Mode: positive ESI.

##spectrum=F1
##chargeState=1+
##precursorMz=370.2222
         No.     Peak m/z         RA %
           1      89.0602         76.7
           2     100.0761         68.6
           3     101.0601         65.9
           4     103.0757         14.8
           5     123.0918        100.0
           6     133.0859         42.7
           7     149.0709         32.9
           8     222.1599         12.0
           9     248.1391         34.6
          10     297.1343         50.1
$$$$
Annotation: Ion C20H28N5O2+, likely [M+H]+ of C20H27N5O2; structure open. It comes off at 189 s.
Assigned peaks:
100.0761 C5H10NO+
101.0601 C5H9O2+
103.0757 C5H11O2+
123.0918 C7H11N2+
149.0709 C8H9N2O+
222.1599 C12H20N3O+ (loss of C8H8N2O)
248.1391 C13H18N3O2+ (loss of C7H10N2)
297.1343 C16H17N4O2+ (loss of C4H11N)

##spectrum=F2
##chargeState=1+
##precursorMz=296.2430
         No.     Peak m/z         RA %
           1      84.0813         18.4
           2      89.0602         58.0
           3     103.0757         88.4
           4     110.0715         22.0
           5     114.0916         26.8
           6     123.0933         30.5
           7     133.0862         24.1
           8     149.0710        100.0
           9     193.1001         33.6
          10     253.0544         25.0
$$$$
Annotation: Best ion formula, uncertain: C14H34NO5+. It comes off at 185 s.

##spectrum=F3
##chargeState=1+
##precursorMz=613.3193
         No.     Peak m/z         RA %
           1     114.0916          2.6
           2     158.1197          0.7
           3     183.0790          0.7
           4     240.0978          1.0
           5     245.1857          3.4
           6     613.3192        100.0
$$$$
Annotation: Best ion formula, uncertain: C26H54KO13+. This ion alone may not settle the call. It comes off at 189 s.

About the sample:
Source: Homo sapiens
Instrument: Q Exactive
Study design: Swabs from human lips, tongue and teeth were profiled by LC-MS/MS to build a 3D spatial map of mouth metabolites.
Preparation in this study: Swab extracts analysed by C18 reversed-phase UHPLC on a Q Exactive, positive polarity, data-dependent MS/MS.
Method: C18 RP-UHPLC, Q Exactive, positive mode
Material: mouth swab
Title: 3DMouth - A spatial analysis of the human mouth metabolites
